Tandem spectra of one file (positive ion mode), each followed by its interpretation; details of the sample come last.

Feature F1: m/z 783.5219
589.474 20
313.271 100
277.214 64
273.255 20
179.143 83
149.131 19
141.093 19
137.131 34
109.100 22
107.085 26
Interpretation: By mass alone: 149.131 C11H17+, 107.085 C8H11+. No confident formula. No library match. RT = 1014 s

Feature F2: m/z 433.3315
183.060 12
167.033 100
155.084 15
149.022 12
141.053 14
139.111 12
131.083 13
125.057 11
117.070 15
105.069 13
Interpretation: Tentative composition C27H45O4+. This spectrum alone may not be enough to confirm it. RT = 985 s.
Peak assignments: m/z 167.033 C8H7O4+; m/z 155.084 C12H11+; m/z 141.053 C7H9O3+; m/z 139.111 C9H15O+; m/z 117.070 C9H9+; m/z 105.069 C8H9+

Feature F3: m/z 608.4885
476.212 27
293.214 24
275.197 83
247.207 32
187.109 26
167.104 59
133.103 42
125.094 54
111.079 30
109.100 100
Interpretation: By mass alone: 109.100 C8H13+. No confident formula. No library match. RT = 1012 s

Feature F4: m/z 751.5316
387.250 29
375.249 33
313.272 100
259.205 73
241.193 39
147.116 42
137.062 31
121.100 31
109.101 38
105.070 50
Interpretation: By mass alone: 147.116 C11H15+, 105.070 C8H9+. No confident formula. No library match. RT = 1001 s

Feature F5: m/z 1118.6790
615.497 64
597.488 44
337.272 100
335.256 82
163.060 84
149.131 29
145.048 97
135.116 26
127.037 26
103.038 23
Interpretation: By mass alone: 149.131 C11H17+, 135.116 C10H15+, 103.038 C4H7O3+. No confident formula. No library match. RT = 1008 s

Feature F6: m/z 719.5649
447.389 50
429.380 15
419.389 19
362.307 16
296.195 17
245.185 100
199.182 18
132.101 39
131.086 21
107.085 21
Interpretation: By mass alone: 132.101 C6H14NO2+, 107.085 C8H11+. No confident formula. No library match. RT = 993 s

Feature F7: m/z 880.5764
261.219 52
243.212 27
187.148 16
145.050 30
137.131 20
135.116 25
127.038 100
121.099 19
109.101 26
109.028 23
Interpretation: Tentative composition C48H82NO13+. RT = 1003 s.
Peak assignments: m/z 261.219 C18H29O+; m/z 187.148 C14H19+; m/z 145.050 C6H9O4+; m/z 137.131 C10H17+; m/z 135.116 C10H15+; m/z 127.038 C6H7O3+; m/z 109.101 C8H13+; m/z 109.028 C6H5O2+

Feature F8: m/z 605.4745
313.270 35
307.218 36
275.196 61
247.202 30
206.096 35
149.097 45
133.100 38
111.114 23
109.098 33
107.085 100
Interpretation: By mass alone: 107.085 C8H11+. No confident formula. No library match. RT = 1010 s

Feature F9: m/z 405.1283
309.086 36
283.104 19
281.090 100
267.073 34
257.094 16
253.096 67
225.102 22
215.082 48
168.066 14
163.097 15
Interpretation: Tentative composition C19H21N2O8+. RT = 984 s.
Peak assignments: m/z 309.086 C17H13N2O4+ (C2H8O4 lost); m/z 283.104 C13H17NO6+•; m/z 281.090 C16H13N2O3+ (C3H8O5 lost); m/z 267.073 C12H13NO6+•; m/z 253.096 C15H13N2O2+ (C4H8O6 lost); m/z 225.102 C14H13N2O+ (C5H8O7 lost)

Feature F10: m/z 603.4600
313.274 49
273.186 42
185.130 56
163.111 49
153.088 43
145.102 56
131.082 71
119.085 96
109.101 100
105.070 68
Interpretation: C37H63O6+; most likely C37H62O6 as [M+H]+. No structure assigned. RT = 988 s

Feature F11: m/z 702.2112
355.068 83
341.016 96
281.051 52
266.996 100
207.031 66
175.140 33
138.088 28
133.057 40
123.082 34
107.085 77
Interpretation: By mass alone: 107.085 C8H11+. No confident formula. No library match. RT = 1003 s

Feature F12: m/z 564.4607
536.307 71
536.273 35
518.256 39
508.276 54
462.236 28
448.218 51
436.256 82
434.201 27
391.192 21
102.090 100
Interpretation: No confident formula. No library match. RT = 998 s

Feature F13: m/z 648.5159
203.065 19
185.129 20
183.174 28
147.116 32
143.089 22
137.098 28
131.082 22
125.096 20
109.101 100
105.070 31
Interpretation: By mass alone: 147.116 C11H15+, 125.096 C8H13O+, 109.101 C8H13+, 105.070 C8H9+. No confident formula. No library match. RT = 1015 s

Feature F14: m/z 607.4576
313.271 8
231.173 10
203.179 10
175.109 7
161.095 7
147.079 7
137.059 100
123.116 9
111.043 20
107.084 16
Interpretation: Tentative composition C36H63O7+. Another ion of the same compound would help confirm this. RT = 992 s.
Peak assignments: m/z 231.173 C16H23O+; m/z 203.179 C15H23+; m/z 161.095 C11H13O+; m/z 147.079 C10H11O+; m/z 137.059 C8H9O2+; m/z 123.116 C9H15+; m/z 111.043 C6H7O2+; m/z 107.084 C8H11+

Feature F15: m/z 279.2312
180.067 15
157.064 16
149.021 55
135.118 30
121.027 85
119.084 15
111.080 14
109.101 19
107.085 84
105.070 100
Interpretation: C18H31O2+; most likely C18H30O2 as [M+H]+. No structure assigned. RT = 993 s.
Peak assignments: m/z 111.080 C7H11O+ (C11H20O lost); m/z 109.101 C8H13+ (C10H18O2 lost); m/z 107.085 C8H11+ (C10H20O2 lost); m/z 105.070 C8H9+ (C10H22O2 lost)

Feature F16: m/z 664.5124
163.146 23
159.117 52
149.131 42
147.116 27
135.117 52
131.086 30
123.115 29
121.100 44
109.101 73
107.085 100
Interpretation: By mass alone: 149.131 C11H17+, 147.116 C11H15+, 135.117 C10H15+, 109.101 C8H13+, 107.085 C8H11+. No confident formula. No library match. RT = 988 s

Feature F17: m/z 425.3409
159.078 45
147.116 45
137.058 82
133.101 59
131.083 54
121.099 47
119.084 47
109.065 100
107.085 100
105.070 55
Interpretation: Tentative composition C29H45O2+. RT = 1005 s

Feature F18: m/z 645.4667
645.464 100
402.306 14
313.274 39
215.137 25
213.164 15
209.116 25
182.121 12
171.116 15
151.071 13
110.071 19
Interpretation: By mass alone: 171.116 C13H15+, 110.071 C5H8N3+. Commonly read as 110.071 (histidine immonium), though other structures fit. No confident formula. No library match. RT = 1017 s

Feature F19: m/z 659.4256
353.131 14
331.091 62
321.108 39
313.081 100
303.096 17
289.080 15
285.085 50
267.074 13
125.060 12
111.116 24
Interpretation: By mass alone: 111.116 C8H15+. No confident formula. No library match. RT = 1006 s

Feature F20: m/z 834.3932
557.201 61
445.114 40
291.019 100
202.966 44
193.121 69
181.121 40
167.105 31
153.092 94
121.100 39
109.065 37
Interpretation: Tentative composition C41H66Cl2NO12+. RT = 983 s.
Peak assignments: m/z 557.201 C26H36ClNO10+•; m/z 193.121 C12H17O2+; m/z 181.121 C11H17O2+; m/z 167.105 C10H15O2+; m/z 109.065 C7H9O+

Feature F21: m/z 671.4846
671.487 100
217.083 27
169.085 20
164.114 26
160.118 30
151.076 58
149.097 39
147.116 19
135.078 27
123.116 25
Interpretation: By mass alone: 147.116 C11H15+, 123.116 C9H15+. No confident formula. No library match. RT = 1006 s

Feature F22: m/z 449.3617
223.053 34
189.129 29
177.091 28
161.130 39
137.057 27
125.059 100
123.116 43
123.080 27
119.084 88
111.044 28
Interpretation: Composition C28H49O4+; not identified further. RT = 984 s

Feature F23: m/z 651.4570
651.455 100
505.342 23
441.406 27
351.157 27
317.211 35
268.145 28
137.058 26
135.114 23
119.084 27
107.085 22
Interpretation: By mass alone: 107.085 C8H11+. No confident formula. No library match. RT = 990 s

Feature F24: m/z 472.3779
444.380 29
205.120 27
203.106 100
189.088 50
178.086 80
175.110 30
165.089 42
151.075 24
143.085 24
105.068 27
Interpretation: Tentative composition C30H50NO3+. RT = 983 s.
Peak assignments: m/z 444.380 C29H50NO2+ (CO lost); m/z 203.106 C13H15O2+; m/z 178.086 C10H12NO2+; m/z 175.110 C12H15O+; m/z 165.089 C10H13O2+; m/z 151.075 C9H11O2+; m/z 143.085 C11H11+; m/z 105.068 C8H9+

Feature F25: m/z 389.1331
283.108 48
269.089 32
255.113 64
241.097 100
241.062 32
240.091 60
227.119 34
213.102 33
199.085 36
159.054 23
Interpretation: No confident formula. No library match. RT = 1000 s

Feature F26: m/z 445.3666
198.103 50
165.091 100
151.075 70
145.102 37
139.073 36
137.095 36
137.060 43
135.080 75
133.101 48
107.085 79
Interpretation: Tentative composition C29H49O3+. RT = 994 s.
Peak assignments: m/z 198.103 C14H14O+•; m/z 165.091 C10H13O2+; m/z 151.075 C9H11O2+; m/z 137.095 C9H13O+; m/z 137.060 C8H9O2+; m/z 135.080 C9H11O+; m/z 107.085 C8H11+

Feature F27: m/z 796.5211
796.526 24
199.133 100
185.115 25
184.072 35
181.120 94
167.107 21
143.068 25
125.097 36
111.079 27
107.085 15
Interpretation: By mass alone: 107.085 C8H11+. No confident formula. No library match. RT = 986 s

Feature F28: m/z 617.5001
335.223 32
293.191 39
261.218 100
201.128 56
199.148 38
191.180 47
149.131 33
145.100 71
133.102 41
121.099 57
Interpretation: By mass alone: 149.131 C11H17+, 145.100 C11H13+. No confident formula. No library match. RT = 1023 s

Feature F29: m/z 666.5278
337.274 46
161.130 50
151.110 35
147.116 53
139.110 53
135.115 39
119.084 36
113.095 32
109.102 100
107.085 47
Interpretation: Tentative composition C39H72NO7+. This scan alone may not settle the call. RT = 1004 s.
Ranked candidates for C39H68O7 [M+NH4]+: Uvaricin, CCCCCCCCCCC(OC(C)=O)C1CCC(C2CCC(C(O)CCCCCCCCCCCCC3=CC(C)OC3=O)O2)O1, p=17%; not listed, p=83%
Peak assignments: m/z 337.274 C24H35N+•; m/z 147.116 C11H15+; m/z 139.110 C9H15O+; m/z 119.084 C9H11+; m/z 113.095 C7H13O+; m/z 109.102 C8H13+; m/z 107.085 C8H11+

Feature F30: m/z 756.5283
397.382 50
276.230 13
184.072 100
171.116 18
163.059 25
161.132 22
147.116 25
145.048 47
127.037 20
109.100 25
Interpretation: By mass alone: 171.116 C13H15+, 161.132 C12H17+, 147.116 C11H15+, 109.100 C8H13+. Candidate ion formulas, none certain: C47H70N3O5+, score 0.12. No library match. RT = 995 s

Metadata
Organism or sample type: Oldenlandia diffusa
Mass spectrometer: 6545 Q-TOF LC/MS
Preparation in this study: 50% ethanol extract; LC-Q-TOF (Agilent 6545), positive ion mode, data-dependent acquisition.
Sample: material: herbal medicine (traditional Chinese medicine) extract; extract: 50% ethanol
Study: TCM BHSSC 50% EtOH extract Positive ion data
Repository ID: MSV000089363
